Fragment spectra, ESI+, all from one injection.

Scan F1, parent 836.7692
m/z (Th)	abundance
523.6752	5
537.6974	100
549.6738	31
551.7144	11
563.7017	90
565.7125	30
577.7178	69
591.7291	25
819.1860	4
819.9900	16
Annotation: The ion is C52H102NO6+. A better scan would help confirm this. Elutes at 4260 s.

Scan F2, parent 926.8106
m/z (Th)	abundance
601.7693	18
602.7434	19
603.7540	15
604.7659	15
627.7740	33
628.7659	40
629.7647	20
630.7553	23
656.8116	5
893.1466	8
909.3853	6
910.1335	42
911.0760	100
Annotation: Best ion formula, uncertain: C59H108NO6+. Elutes at 4262 s.

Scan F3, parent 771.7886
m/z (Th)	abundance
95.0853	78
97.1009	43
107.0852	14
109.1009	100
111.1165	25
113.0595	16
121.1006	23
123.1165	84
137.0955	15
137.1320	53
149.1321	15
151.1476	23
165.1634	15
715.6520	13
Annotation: Low-mass fragments fit 165.1634 C12H21+, 151.1476 C11H19+, 149.1321 C11H17+, 137.1320 C10H17+, 123.1165 C9H15+, 121.1006 C9H13+, 111.1165 C8H15+, 109.1009 C8H13+, 107.0852 C8H11+, 97.1009 C7H13+, 95.0853 C7H11+. Elutes at 4269 s.

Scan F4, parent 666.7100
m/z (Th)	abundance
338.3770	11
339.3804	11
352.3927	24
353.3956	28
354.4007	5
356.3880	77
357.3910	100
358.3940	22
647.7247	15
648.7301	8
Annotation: Best ion formula, uncertain: C44H92NO2+. Elutes at 4271 s.

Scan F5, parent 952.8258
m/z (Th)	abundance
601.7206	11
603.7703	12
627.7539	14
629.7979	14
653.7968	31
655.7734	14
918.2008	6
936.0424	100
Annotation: Best ion formula, uncertain: C61H110NO6+. Elutes at 4277 s.

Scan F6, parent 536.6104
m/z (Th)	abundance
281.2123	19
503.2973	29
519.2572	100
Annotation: Best ion formula, uncertain: C37H78N+. Elutes at 4280 s.

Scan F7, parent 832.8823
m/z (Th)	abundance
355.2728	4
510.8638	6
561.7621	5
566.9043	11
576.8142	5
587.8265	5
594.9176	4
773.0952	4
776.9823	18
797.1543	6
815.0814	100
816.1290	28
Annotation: Best ion formula, uncertain: C56H114NO2+. A better scan would help confirm this. Elutes at 4281 s.

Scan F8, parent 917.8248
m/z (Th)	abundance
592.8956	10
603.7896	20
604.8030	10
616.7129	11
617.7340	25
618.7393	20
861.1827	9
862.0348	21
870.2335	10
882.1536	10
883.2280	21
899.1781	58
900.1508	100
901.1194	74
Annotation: Best ion formula, uncertain: C57H109N2O6+. Another ion of the same compound would help confirm this. Elutes at 4285 s.

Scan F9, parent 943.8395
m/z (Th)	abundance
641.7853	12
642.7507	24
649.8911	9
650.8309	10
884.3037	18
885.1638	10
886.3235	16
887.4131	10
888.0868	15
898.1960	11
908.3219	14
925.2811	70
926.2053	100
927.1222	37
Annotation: Best ion formula, uncertain: C59H111N2O6+. Another ion of the same compound would help confirm this. Much of the strong signal is not assigned to this ion. Elutes at 4292 s.

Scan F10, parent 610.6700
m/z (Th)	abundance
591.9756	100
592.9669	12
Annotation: Likely inorganic or metal-containing ion. A better scan would help confirm this. Elutes at 4294 s.

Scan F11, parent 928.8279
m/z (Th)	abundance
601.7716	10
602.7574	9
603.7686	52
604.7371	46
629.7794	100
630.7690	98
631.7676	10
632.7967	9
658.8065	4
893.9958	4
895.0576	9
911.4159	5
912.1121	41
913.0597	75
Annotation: Best ion formula, uncertain: C59H110NO6+. Elutes at 4294 s.

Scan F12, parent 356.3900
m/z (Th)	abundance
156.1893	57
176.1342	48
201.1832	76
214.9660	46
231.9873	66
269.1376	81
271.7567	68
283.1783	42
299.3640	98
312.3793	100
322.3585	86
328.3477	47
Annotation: Best ion formula, uncertain: C23H50NO+. A better scan would help confirm this. Much of the strong signal is not assigned to this ion. Elutes at 4298 s.

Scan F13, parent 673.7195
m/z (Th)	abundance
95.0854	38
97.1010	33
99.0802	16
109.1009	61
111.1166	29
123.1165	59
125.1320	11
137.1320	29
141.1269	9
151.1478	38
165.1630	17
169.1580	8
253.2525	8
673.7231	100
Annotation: Candidate ion formulas, none certain: C47H93O+, score 0.56. The first would be C47H92O as [M+H]+. Under C47H93O+: fragments: 253.2525 C17H33O+, 169.1580 C11H21O+, 165.1630 C12H21+, 151.1478 C11H19+, 141.1269 C9H17O+, 137.1320 C10H17+, 125.1320 C9H17+, 123.1165 C9H15+, 111.1166 C8H15+, 109.1009 C8H13+, 99.0802 C6H11O+, 97.1010 C7H13+, 95.0854 C7H11+. Elutes at 4298 s.

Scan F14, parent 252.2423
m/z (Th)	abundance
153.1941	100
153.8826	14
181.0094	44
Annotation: The ion is C15H30N3+. A better scan would help confirm this. Much of the strong signal is not assigned to this ion. Elutes at 4302 s.

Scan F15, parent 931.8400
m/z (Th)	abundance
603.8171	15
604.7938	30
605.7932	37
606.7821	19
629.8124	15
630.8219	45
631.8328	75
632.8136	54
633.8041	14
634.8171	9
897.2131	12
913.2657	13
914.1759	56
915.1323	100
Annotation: The ion is C58H111N2O6+. Another ion of the same compound would help confirm this. Elutes at 4304 s.

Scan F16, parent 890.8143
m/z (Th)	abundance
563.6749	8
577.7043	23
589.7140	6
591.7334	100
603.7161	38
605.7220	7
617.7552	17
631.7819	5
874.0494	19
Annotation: Best ion formula, uncertain: C56H108NO6+. Elutes at 4306 s.

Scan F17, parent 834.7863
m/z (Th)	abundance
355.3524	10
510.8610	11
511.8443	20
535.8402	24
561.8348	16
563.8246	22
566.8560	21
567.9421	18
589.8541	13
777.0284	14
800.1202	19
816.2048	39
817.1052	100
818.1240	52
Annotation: Best ion formula, uncertain: C53H104NO5+. Elutes at 4317 s.

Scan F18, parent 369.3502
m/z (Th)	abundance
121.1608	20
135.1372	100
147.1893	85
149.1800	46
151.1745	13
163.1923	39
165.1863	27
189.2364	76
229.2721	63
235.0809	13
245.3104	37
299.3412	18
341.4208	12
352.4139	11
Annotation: The ion is C27H45+. A better scan would help confirm this. Much of the strong signal is not assigned to this ion. Elutes at 4319 s.

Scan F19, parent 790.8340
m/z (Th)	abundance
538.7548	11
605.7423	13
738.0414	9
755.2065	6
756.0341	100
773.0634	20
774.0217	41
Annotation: Best ion formula, uncertain: C53H108NO2+. A better scan would help confirm this. Much of the strong signal is not assigned to this ion. Elutes at 4325 s.

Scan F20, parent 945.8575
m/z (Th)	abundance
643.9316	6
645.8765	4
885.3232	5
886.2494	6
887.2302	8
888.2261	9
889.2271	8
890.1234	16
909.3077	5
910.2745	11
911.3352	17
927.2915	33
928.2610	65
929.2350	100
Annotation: Best ion formula, uncertain: C59H113N2O6+. Another ion of the same compound would help confirm this. Much of the strong signal is not assigned to this ion. Elutes at 4330 s.

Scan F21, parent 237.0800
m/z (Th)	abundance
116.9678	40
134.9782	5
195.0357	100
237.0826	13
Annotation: Likely calcium adduct ion: CaC8H21O3S+. Elutes at 4331 s.

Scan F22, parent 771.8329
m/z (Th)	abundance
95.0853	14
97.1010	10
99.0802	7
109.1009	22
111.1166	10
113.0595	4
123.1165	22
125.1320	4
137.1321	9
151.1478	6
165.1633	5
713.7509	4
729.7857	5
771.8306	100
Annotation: Mass differences fit C3H6 to 729.7857. Low-mass fragments fit 165.1633 C12H21+, 151.1478 C11H19+, 137.1321 C10H17+, 125.1320 C9H17+, 123.1165 C9H15+, 111.1166 C8H15+, 109.1009 C8H13+, 97.1010 C7H13+, 95.0853 C7H11+. Elutes at 4333 s.

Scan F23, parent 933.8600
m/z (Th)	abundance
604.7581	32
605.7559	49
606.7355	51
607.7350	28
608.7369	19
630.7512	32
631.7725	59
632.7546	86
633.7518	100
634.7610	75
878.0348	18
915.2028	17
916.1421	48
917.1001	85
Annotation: Best ion formula, uncertain: C63H113O4+. Elutes at 4337 s.

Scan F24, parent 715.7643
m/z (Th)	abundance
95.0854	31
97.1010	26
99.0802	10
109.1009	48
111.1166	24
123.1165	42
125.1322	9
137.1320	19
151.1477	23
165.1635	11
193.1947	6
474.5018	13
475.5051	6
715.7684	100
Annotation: Candidate ion formulas, none certain: C50H99O+, score 0.29. Low-mass fragments fit 165.1635 C12H21+, 151.1477 C11H19+, 137.1320 C10H17+, 125.1322 C9H17+, 123.1165 C9H15+, 111.1166 C8H15+, 109.1009 C8H13+, 97.1010 C7H13+, 95.0854 C7H11+. Elutes at 4338 s.

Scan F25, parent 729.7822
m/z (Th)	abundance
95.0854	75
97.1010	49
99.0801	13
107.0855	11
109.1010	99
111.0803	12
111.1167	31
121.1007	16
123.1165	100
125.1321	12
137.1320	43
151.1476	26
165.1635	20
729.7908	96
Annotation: Candidate ion formulas, none certain: C51H101O+, score 0.78. The first would be C51H100O as [M+H]+. Under C51H101O+: fragments: 165.1635 C12H21+, 151.1476 C11H19+, 137.1320 C10H17+, 125.1321 C9H17+, 123.1165 C9H15+, 121.1007 C9H13+, 111.1167 C8H15+, 111.0803 C7H11O+, 109.1010 C8H13+, 107.0855 C8H11+, 99.0801 C6H11O+, 97.1010 C7H13+, 95.0854 C7H11+. Elutes at 4340 s.

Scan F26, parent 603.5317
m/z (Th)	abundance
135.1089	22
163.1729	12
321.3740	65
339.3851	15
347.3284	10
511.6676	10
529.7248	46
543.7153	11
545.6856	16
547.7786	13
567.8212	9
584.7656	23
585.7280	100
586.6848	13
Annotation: Best ion formula, uncertain: C39H71O4+. Elutes at 4344 s.

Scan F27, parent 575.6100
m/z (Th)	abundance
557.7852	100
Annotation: The ion is C40H79O+. A better scan would help confirm this. Much of the strong signal is not assigned to this ion. Elutes at 4347 s.

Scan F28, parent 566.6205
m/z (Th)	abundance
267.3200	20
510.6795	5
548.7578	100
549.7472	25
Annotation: Likely inorganic or metal-containing ion. Elutes at 4350 s.

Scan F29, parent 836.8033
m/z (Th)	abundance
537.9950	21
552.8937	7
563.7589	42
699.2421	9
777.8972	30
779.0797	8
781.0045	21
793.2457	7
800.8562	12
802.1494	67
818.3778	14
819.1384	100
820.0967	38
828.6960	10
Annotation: Best ion formula, uncertain: C53H106NO5+. A better scan would help confirm this. Elutes at 4354 s.

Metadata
Organism: Homo sapiens
Acquired on: LTQ Orbitrap Velos
Treatment: mock infection
Time: 0 h
Method: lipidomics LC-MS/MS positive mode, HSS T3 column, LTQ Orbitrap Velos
Material: primary human airway epithelial cells
Title: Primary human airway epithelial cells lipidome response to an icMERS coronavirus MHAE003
